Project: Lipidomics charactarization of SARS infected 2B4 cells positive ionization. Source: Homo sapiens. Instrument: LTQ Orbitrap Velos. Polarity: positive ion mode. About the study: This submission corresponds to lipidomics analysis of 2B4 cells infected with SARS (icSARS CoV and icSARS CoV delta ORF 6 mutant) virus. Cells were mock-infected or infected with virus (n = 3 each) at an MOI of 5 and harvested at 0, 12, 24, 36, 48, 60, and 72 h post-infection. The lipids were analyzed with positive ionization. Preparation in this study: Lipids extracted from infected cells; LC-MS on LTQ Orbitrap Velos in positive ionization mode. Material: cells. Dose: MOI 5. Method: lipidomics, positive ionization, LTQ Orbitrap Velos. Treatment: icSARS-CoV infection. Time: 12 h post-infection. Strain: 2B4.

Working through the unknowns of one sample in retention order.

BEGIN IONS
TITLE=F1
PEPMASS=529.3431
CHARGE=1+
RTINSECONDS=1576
361.156 22 C20H26O4P+
417.218 100 C24H34O4P+
473.281 32 C28H42O4P+
END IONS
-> Best ion formula, uncertain: C32H50O4P+. (p = 0.52)

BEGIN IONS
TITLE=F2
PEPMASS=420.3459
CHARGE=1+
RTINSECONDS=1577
177.017 37
270.242 100 C16H32NO2+
364.178 14
420.352 30 precursor
END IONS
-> Best ion formula, uncertain: C26H46NO3+. (p = 0.80)

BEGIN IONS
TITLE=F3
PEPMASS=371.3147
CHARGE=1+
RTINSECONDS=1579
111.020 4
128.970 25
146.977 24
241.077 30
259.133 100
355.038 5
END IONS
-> Composition C22H43O4+; not identified further. This scan alone may not settle the call. Some main peaks are unassigned, so the spectrum may be mixed.

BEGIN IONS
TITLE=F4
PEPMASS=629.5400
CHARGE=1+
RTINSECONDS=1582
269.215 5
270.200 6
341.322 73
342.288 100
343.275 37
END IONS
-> Best ion formula, uncertain: C41H71O4+. The selected precursor is its M+2 isotope peak.

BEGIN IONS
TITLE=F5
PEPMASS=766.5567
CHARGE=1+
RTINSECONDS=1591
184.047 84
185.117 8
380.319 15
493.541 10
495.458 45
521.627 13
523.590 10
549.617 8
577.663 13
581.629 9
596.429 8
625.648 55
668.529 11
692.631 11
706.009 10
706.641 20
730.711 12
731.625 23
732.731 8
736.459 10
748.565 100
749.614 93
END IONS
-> Best ion formula, uncertain: C40H81NO10P+. Some main peaks are unassigned, so the spectrum may be mixed.

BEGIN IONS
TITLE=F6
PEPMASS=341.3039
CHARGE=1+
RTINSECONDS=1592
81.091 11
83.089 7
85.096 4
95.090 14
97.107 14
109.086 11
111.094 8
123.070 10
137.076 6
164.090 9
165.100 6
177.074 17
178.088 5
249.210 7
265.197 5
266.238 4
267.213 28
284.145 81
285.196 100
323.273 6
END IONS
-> Best ion formula, uncertain: C21H41O3+. This scan alone may not settle the call. Some main peaks are unassigned, so the spectrum may be mixed.

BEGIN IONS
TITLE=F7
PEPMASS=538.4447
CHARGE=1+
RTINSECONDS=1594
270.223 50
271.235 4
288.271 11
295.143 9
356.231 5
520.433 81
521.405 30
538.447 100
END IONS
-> Best ion formula, uncertain: C32H60NO5+. This scan alone may not settle the call.

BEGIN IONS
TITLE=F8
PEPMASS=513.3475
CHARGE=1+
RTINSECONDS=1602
401.223 20 C24H34O3P+
457.286 100 C28H42O3P+
513.348 14 precursor
END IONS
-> Best ion formula, uncertain: C32H50O3P+. (p = 0.72).
Candidates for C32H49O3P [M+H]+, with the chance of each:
12% CC(C)COp1oc2c(C(C)(C)C)cc(C(C)(C)C)cc2c2cc(C(C)(C)C)cc(C(C)(C)C)c2o1
8% CCCCOp1oc2c(C(C)(C)C)cc(C(C)(C)C)cc2c2cc(C(C)(C)C)cc(C(C)(C)C)c2o1 (in silico)
4% CC(C)COp1oc2c(CC(C)C)cc(CC(C)C)cc2c2cc(CC(C)C)cc(CC(C)C)c2o1
76% other

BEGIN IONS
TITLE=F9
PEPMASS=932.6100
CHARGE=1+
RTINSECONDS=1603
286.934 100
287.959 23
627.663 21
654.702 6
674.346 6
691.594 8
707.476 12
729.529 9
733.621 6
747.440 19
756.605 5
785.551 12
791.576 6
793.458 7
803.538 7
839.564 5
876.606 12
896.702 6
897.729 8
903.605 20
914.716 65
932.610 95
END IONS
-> Best ion formula, uncertain: C49H89NO13P+. The selected precursor is its M+2 isotope peak.

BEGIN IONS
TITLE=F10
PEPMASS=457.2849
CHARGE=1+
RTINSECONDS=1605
345.161 10 C20H26O3P+
401.223 60 C24H34O3P+
457.285 100 precursor
END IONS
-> Ion C28H42O3P+, likely [M+H]+ of C28H41O3P; structure open. (p = 0.71).
Candidates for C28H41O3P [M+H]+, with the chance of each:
27% CC(C)(C)c1cc(C(C)(C)C)c2op(O)oc3c(C(C)(C)C)cc(C(C)(C)C)cc3c2c1
73% other

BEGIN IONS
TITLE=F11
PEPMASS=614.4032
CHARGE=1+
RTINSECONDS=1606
91.054 100 C7H7+
95.085 4 C7H11+
105.033 13 C7H5O+
111.044 14 C6H7O2+
129.054 16 C6H9O3+
END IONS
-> Ion C36H56NO7+, likely [M+NH4]+ of C36H52O7; structure open. (p = 0.87)

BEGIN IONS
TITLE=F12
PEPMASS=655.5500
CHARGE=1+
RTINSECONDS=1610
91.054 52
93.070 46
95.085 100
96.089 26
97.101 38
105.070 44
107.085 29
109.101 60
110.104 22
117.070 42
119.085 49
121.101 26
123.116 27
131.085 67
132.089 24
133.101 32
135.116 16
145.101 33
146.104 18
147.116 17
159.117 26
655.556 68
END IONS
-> Tentative formulas, best first: C39H75O7+, score 0.56. If right, neutral C39H74O7, [M+H]+. If C39H75O7+: assigned ions: 159.117 C12H15+, 147.116 C11H15+, 145.101 C11H13+, 135.116 C10H15+, 133.101 C10H13+, 131.085 C10H11+, 123.116 C9H15+, 121.101 C9H13+, 119.085 C9H11+, 117.070 C9H9+, 109.101 C8H13+, 107.085 C8H11+, 105.070 C8H9+, 97.101 C7H13+, 95.085 C7H11+, 93.070 C7H9+, 91.054 C7H7+.

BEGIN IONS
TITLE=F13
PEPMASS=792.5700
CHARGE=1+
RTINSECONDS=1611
184.024 14 C7H6NO5+
297.140 7
521.495 5 C34H65O3+
605.560 14 C36H78O4P+
606.578 17 C39H76NO3+
607.599 100 C40H79O3+
610.447 4
774.552 16
END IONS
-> A weak lead: PS 36:0, C42H82NO10P, [M+H]+. This scan alone may not settle the call. (p = 0.67)

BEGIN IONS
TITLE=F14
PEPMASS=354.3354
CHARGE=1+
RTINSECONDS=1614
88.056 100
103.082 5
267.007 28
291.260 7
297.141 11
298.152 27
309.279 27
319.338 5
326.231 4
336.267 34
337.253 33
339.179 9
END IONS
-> Best ion formula, uncertain: C22H44NO2+. This scan alone may not settle the call. Some main peaks are unassigned, so the spectrum may be mixed.

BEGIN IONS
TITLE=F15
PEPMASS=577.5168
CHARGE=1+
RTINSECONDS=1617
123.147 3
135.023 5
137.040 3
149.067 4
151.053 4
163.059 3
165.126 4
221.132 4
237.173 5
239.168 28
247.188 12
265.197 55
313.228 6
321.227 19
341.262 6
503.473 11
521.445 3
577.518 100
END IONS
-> Best ion formula, uncertain: C37H69O4+. This scan alone may not settle the call.

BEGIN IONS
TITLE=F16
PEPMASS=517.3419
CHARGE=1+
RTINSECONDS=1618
102.914 5
112.856 5
136.849 4
213.053 5
255.114 7 C13H20O3P+
291.114 23 C16H20O3P+
347.177 100 C20H28O3P+
385.231 8
387.212 6
403.240 15 C24H36O3P+
405.217 21 C23H34O4P+
441.291 21
461.280 15 C27H42O4P+
END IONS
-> Best ion formula, uncertain: C31H50O4P+. (p = 0.55)

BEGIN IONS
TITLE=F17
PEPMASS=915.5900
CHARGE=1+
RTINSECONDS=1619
369.281 10 C25H37O2+
370.304 13
371.272 6
653.567 21
654.554 32 C43H74O4+•
655.587 100 C40H79O6+
656.911 6
859.549 5
886.613 10
897.588 20 C49H86O12P+
915.603 18 precursor
END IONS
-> A weak lead: PI 40:4, C49H87O13P, [M+H]+. This scan alone may not settle the call. (p = 0.69)

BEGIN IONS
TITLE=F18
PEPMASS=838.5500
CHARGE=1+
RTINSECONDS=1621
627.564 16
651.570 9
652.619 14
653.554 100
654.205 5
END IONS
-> Best ion formula, uncertain: C46H79NO10P+. The selected precursor is its M+2 isotope peak. (p = 0.57)

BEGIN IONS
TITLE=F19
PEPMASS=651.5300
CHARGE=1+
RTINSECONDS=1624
144.994 7
157.004 7
159.019 7
169.016 8
171.016 9
173.072 6
183.018 7
183.988 10
185.036 10
197.049 7
199.058 8
201.067 8
211.051 8
213.064 7
225.087 7
239.085 6
267.170 10
293.142 9
341.247 100 C23H33O2+
367.214 17
595.321 11
633.464 11
END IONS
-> Best ion formula, uncertain: C43H71O4+. This scan alone may not settle the call. (p = 0.77)

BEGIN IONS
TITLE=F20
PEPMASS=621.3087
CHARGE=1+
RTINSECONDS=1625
241.159 8 C17H21O+
271.154 13
279.071 5
335.142 17
433.151 6 C19H31O7P2+
509.199 43
565.246 100 C29H43O7P2+
END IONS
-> Ion C33H51O7P2+, likely [M+H]+ of C33H50O7P2; structure open. This scan alone may not settle the call. (p = 0.89).
Candidates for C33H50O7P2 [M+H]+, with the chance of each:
29% CC(C)(C)c1ccc(OP2OCC3(CO2)COP(=O)(Oc2ccc(C(C)(C)C)cc2C(C)(C)C)OC3)c(C(C)(C)C)c1
3% CC(C)(C)c1ccc(OP2(=O)OCC3(CO2)COP(=O)(c2ccc(C(C)(C)C)cc2C(C)(C)C)OC3)c(C(C)(C)C)c1 (in silico)
68% other

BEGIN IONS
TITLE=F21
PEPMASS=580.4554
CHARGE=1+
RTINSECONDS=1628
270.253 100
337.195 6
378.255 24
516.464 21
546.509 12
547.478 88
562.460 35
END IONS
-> Best ion formula, uncertain: C34H62NO6+. This scan alone may not settle the call.

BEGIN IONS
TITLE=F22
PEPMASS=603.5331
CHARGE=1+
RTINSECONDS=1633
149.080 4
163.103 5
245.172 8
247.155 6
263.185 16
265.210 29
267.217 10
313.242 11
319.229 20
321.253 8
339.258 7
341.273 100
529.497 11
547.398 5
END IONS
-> Best ion formula, uncertain: C39H71O4+. This scan alone may not settle the call. Some main peaks are unassigned, so the spectrum may be mixed.
